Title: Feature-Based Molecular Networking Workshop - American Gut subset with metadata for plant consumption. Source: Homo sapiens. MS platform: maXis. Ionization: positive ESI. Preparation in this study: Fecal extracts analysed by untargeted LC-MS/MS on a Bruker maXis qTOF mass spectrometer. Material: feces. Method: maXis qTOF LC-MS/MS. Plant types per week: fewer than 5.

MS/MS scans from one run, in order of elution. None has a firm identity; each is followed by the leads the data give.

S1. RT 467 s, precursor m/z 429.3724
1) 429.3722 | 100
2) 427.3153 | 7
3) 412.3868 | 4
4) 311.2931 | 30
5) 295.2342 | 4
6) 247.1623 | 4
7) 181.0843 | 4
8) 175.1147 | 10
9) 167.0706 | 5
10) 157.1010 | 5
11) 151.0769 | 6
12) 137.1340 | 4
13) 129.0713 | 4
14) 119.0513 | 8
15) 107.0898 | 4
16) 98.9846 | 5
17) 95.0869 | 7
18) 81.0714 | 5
Ion formula C29H49O2+; adduct and structure open.

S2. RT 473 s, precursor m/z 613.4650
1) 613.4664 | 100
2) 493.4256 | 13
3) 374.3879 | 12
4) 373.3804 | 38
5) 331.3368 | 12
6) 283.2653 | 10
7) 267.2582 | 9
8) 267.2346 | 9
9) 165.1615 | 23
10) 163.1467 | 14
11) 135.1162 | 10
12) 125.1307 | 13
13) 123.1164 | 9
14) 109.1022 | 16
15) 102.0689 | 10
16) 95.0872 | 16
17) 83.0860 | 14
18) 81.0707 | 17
Fragments with one fitting formula: 109.1022 C8H13+, 83.0860 C6H11+, 81.0707 C6H9+. No formula scored well. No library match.

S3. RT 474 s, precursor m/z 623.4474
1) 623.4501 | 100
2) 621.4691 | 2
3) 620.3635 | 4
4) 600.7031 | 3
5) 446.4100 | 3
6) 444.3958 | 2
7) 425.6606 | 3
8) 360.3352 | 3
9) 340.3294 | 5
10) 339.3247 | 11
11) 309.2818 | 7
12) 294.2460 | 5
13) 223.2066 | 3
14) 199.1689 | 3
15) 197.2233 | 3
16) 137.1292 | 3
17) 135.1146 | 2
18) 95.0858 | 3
Fragments with one fitting formula: 95.0858 C7H11+. No formula scored well. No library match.

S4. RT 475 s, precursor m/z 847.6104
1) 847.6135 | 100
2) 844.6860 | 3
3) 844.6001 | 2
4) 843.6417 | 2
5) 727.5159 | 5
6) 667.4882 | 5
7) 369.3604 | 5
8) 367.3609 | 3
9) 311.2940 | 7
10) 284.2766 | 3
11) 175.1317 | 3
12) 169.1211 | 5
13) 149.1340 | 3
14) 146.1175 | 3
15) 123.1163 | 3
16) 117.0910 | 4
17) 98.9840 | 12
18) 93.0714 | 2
Fragments with one fitting formula: 149.1340 C11H17+. No formula scored well. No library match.

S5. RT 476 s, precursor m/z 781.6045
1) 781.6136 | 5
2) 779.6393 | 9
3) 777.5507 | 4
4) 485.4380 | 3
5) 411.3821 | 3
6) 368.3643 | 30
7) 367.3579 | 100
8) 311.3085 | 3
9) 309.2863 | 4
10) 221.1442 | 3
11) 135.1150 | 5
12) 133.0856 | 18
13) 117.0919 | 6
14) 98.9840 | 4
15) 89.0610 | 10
Ion formula probably C42H85O12+. Confidence 0.57.
Peaks:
117.0919 C6H13O2+
367.3579 C24H47O2+
781.6136 C42H85O12+ (precursor)

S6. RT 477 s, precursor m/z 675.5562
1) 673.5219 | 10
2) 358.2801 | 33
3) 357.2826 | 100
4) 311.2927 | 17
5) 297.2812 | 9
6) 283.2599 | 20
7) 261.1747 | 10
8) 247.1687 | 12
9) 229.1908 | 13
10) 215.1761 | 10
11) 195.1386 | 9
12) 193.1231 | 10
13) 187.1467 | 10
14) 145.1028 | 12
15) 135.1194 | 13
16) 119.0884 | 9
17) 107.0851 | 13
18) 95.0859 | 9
Ion formula C42H75O6+; adduct and structure open. Much of the strong signal is not assigned to this ion.

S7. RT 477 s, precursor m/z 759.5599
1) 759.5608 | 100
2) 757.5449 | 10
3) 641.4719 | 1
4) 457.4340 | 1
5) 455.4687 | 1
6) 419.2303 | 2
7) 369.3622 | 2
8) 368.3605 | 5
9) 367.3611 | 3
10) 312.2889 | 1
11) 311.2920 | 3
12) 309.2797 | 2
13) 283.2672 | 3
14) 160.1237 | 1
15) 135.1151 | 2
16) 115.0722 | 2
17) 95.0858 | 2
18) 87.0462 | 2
Fragments with one fitting formula: 95.0858 C7H11+. No formula scored well. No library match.

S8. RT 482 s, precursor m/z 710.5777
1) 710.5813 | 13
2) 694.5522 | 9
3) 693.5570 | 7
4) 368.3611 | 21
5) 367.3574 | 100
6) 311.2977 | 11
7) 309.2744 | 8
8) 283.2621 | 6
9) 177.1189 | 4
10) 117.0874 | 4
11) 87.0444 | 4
Tentatively CCCCCCCCCCCCCCCCCCCCCC(=O)OCCOCCOCCOCCOCCOCCOCCOCCO or a related isomer (C38H76O10, [M+NH4]+). Class: Fatty Acyls. Confidence 0.64.
Structure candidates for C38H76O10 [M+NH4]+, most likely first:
CCCCCCCCCCCCCCCCCCCCCC(=O)OCCOCCOCCOCCOCCOCCOCCOCCO, p=0.64
something else, p=0.36
Peaks:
283.2621 C18H35O2+
311.2977 C20H39O2+
367.3574 C24H47O2+
693.5570 C38H77O10+ loss of NH3
694.5522 C37H76NO10+ loss of CH4
710.5813 C38H80NO10+ (precursor)

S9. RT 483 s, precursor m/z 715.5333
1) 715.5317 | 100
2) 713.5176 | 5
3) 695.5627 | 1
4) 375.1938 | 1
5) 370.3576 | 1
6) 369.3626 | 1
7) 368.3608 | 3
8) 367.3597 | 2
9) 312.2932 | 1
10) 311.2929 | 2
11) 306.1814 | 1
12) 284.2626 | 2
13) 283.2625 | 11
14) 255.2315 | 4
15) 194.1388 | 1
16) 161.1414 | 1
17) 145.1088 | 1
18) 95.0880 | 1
Tentatively CCCCCCCCCCCCCCCCCCCCCC(=O)OCCOCCOCCOCCOCCOCCOCCOCCO or a related isomer (C38H76O10, [M+Na]+). Class: Fatty Acyls. Another ion of the same compound would help confirm this. Confidence 0.64.
Peaks:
255.2315 C16H31O2+
283.2625 C18H35O2+
367.3597 C24H47O2+
715.5317 C38H76NaO10+ (precursor)

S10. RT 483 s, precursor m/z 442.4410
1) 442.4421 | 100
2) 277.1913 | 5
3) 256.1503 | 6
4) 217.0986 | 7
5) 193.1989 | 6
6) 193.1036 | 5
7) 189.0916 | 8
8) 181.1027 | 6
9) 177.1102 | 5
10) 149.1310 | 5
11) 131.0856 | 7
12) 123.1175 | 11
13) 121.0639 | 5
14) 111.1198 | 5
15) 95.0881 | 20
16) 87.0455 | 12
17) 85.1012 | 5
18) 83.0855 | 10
Fragments with one fitting formula: 131.0856 C10H11+, 123.1175 C9H15+, 85.1012 C6H13+, 83.0855 C6H11+. No formula scored well. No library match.

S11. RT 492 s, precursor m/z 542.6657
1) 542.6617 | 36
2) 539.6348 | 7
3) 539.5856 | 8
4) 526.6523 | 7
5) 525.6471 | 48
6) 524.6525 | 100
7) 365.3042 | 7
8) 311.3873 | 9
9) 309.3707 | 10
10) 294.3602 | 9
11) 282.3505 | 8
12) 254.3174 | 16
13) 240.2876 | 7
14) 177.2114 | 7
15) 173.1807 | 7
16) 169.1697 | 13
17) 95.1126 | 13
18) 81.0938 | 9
Fragments with one fitting formula: 169.1697 C10H21N2+. No formula scored well. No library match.

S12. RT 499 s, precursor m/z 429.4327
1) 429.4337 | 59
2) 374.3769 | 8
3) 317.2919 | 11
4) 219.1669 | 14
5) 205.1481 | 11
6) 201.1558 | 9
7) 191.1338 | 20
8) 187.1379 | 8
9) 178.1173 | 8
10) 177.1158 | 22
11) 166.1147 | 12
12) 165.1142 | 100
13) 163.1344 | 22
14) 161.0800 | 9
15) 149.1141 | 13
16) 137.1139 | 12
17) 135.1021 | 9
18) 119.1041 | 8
Fragments with one fitting formula: 135.1021 C6H15O3+. No formula scored well. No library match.

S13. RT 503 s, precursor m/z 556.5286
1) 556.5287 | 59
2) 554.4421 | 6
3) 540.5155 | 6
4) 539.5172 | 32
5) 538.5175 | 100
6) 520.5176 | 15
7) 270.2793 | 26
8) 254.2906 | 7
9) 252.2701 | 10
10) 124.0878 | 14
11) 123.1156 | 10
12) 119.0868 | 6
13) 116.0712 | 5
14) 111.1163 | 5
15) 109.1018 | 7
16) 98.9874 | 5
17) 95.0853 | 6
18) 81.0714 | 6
Ion formula probably C34H70NO4+. Confidence 0.61.
Peaks:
95.0853 C7H11+
109.1018 C8H13+
111.1163 C8H15+
116.0712 C5H10NO2+
119.0868 C9H11+
252.2701 C17H34N+
270.2793 C17H36NO+
538.5175 C34H68NO3+ loss of H2O
556.5287 C34H70NO4+ (precursor)

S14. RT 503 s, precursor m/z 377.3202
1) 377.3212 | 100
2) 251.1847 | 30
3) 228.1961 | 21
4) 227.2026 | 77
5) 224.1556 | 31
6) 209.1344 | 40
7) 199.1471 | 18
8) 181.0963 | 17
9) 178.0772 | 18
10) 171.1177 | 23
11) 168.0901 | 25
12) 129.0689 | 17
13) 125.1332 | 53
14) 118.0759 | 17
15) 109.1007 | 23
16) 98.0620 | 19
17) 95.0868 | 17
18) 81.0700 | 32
Fragments with one fitting formula: 171.1177 C13H15+, 125.1332 C9H17+, 95.0868 C7H11+, 81.0700 C6H9+. No formula scored well. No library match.

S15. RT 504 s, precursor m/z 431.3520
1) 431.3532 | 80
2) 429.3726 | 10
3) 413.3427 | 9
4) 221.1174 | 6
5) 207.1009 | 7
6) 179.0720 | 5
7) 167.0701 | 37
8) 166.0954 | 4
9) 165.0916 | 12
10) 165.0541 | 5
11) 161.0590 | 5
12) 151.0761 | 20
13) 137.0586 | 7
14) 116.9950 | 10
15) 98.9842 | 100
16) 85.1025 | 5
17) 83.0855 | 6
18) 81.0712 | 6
Fragments with one fitting formula: 85.1025 C6H13+, 83.0855 C6H11+, 81.0712 C6H9+. No formula scored well. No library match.

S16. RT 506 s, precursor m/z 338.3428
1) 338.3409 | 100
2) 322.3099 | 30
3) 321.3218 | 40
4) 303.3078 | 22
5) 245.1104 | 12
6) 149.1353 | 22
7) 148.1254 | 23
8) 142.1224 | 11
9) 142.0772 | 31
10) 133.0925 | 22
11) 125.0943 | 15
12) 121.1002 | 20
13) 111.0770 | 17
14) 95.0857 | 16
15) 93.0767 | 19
Ion formula probably C22H44NO+.

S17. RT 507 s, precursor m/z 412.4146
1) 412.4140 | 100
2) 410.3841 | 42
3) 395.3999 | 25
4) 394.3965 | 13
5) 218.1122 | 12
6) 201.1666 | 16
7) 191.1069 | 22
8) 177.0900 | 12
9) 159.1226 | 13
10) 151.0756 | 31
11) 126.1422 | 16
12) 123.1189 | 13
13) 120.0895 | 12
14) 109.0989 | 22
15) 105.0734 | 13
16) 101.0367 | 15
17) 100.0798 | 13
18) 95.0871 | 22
Ion formula probably C26H54NO2+. This scan alone may not settle the call. Much of the strong signal is not assigned to this ion.

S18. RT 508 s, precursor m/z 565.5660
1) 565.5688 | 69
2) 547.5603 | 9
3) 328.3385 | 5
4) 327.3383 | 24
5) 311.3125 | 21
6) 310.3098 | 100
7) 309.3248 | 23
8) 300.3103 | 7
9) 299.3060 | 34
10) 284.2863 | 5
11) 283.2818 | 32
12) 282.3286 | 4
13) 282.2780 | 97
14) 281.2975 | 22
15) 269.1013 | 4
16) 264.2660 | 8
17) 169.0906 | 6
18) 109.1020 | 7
C36H73N2O2+; most likely C36H72N2O2 as [M+H]+. No structure assigned. Confidence 0.80.
Structure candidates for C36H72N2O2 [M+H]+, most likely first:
N-[2-(hexadecanoylamino)ethyl]octadecanamide, CCCCCCCCCCCCCCCCCC(=O)NCCNC(=O)CCCCCCCCCCCCCCC, p=0.36
N-[4-(hexadecanoylamino)butyl]hexadecanamide, CCCCCCCCCCCCCCCC(=O)NCCCCNC(=O)CCCCCCCCCCCCCCC, p=0.17
something else, p=0.47
Peaks:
109.1020 C8H13+
281.2975 C18H37N2+
282.2780 C18H36NO+
299.3060 C18H39N2O+
310.3098 C20H40NO+
327.3383 C20H43N2O+
547.5603 C36H71N2O+ loss of H2O
565.5688 C36H73N2O2+ (precursor)

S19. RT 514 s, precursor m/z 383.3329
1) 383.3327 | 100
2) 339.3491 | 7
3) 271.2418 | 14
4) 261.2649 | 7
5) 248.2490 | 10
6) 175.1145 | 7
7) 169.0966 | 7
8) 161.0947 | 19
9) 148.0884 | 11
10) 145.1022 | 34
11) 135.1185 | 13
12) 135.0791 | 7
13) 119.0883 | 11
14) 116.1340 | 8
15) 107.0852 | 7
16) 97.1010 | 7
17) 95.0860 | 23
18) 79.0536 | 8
Ion formula probably C27H43O+.

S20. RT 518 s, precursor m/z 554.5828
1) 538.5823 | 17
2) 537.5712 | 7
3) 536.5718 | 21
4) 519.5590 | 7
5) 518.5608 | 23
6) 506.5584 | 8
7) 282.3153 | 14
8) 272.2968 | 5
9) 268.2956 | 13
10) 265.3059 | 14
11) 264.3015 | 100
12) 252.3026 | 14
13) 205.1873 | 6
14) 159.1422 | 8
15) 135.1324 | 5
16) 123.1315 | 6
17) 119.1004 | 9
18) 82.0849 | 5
Precursor loses H2O to 536.5718, 2 H2O to 518.5608. No formula scored well. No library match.

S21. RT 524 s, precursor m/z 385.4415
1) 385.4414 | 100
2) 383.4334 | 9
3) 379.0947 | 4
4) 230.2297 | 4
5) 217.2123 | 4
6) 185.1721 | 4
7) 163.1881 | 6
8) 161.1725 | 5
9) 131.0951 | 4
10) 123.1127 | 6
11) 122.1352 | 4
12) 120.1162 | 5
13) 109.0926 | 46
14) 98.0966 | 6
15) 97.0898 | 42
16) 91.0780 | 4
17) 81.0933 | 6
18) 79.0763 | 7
Fragments with one fitting formula: 98.0966 C6H12N+. No formula scored well. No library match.

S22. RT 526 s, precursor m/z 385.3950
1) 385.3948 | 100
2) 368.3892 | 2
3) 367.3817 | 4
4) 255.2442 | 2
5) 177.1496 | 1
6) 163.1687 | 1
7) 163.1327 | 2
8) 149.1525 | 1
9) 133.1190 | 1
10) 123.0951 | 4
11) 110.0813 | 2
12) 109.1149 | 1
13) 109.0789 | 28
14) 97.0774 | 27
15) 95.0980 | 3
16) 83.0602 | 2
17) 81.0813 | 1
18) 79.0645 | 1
Fragments with one fitting formula: 163.1327 C8H19O3+, 97.0774 C5H9N2+, 83.0602 C4H7N2+. No formula scored well. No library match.

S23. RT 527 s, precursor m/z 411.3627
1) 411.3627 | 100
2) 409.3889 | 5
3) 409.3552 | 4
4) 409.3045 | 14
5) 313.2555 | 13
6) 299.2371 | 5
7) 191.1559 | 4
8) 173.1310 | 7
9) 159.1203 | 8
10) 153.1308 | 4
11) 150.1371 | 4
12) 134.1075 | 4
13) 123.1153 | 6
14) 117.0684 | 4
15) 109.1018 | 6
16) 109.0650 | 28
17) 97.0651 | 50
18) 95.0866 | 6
Ion formula probably C29H47O+. Class: Steroids and steroid derivatives. Confidence 0.87.
Structure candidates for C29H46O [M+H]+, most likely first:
Stigmasta-4,22-dien-3-one, CCC(C=CC(C)C1CCC2C3CCC4=CC(=O)CCC4(C)C3CCC12C)C(C)C, p=0.15
CCC(=CCC(C)C)C(C)C1CCC2C3CCC4=CC(=O)CCC4(C)C3CCC12C, p=0.05
CC(C)=C(C)CCC(C)C1CCC2C3C(C)CC4=CC(=O)CCC4(C)C3CCC12C, p=0.05
C=C(CCC(C)C1CCC2C3CCC4=CC(=O)CCC4(C)C3CCC12C)C(C)(C)C, p=0.05
C=C(CCC(C)C1CCC2C3CCC4=CC(=O)CCC4(C)C3CCC12C)C(C)CC, p=0.04
something else, p=0.66
Peaks:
95.0866 C7H11+
97.0651 C6H9O+
109.0650 C7H9O+
109.1018 C8H13+
299.2371 C21H31O+
313.2555 C22H33O+ loss of C7H14
411.3627 C29H47O+ (precursor)

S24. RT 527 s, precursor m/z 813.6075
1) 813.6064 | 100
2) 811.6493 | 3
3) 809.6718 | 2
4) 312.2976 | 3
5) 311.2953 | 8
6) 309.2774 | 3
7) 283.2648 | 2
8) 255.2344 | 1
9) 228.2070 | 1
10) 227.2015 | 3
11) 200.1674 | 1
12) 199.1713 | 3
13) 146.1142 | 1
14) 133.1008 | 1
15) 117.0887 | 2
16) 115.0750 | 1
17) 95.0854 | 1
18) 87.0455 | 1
Fragments with one fitting formula: 95.0854 C7H11+, 87.0455 C4H7O2+. No formula scored well. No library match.

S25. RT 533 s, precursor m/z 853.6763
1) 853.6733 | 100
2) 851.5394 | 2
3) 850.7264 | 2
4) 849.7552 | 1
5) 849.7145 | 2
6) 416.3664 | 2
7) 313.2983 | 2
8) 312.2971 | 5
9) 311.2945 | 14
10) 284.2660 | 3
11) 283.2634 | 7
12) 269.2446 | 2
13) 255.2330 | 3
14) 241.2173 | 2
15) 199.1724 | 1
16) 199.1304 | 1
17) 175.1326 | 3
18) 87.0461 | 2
[M+Na]+ of C48H94O10; probably CCCCCCCCCCCCCCCCCC(=O)OCCOCCOCCOCCOCCOCCOCCOC(=O)CCCCCCCCCCCCCCC or a near isomer. Class: Glycerolipids. Another ion of the same compound would help confirm this. Confidence 0.70.
Peaks:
175.1326 C9H19O3+
199.1304 C9H20NaO3+
241.2173 C15H29O2+
255.2330 C16H31O2+
283.2634 C18H35O2+
311.2945 C20H39O2+
853.6733 C48H94NaO10+ (precursor)
